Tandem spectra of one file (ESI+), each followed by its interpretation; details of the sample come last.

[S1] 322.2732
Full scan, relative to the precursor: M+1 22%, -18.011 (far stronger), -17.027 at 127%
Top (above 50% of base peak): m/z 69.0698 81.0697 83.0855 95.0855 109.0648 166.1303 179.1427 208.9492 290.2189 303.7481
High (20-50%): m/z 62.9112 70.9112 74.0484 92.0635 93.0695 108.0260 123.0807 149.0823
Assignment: Composition C20H36NO2+; not identified further. RT 591 s. Energy setting: 40.

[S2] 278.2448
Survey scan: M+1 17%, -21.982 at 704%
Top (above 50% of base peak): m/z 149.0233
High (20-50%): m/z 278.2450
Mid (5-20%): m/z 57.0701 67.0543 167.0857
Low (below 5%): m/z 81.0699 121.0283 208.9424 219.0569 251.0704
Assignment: Composition C16H33NNaO+; not identified further. Another ion of the same compound would help confirm this. RT 585 s. Energy setting: 40.

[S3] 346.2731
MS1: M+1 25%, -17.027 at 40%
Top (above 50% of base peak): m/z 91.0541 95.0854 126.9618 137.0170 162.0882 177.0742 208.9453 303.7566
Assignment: Tentative composition C22H36NO2+. Some main peaks are unassigned, so the spectrum may be mixed. RT 589 s. Energy setting: 40.

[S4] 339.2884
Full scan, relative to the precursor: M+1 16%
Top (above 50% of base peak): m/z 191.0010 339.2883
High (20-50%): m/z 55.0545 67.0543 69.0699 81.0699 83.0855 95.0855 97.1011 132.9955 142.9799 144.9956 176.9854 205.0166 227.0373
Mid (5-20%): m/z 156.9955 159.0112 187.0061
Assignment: Composition C21H39O3+; not identified further. Another ion of the same compound would help confirm this. RT 588 s. Energy setting: 40.

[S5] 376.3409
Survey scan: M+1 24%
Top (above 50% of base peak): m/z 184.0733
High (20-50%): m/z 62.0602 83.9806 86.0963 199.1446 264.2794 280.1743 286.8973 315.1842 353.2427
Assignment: Low-mass fragments fit 86.0963 C5H12N+, 62.0602 C2H8NO+. RT 587 s. Energy setting: 40.

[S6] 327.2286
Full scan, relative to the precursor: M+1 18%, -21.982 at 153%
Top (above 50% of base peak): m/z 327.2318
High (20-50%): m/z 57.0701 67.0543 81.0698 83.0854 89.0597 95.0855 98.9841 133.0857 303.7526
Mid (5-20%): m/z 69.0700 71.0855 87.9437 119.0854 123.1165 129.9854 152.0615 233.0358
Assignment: Low-mass fragments fit 95.0855 C7H11+, 89.0597 C4H9O2+, 57.0701 C4H9+. RT 591 s. Energy setting: 40.

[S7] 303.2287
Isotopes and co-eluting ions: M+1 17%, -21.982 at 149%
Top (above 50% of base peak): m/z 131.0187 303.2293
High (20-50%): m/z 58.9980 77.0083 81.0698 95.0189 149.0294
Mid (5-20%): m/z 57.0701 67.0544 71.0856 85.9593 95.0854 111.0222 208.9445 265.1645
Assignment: Composition C18H32NaO2+; not identified further. Another ion of the same compound would help confirm this. RT 590 s. Energy setting: 40.

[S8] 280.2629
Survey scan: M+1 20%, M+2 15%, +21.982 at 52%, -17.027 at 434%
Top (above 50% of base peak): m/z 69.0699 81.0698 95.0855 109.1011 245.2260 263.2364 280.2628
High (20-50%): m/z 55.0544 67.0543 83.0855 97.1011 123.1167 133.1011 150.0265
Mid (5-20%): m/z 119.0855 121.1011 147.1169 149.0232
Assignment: Precursor loses NH3 to 263.2364, H2O + NH3 to 245.2260. Tentatively the lipid FA 18:2 amide (C18H33NO, [M+H]+). Confidence 0.66. RT 591 s. Energy setting: 40.

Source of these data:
Source: Homo sapiens
Acquired on: Thermo Q Exactive HF-X Orbitrap
Method: reversed phase C18, positive mode
Treatment: beta-glucan
Material: monocytes (cultured cells)
Sample: sample source: Cultured cells; chromatography: Reversed phase; ACQUITY UPLC BEH C18 (100 x 2.1mm,1.7um)
Data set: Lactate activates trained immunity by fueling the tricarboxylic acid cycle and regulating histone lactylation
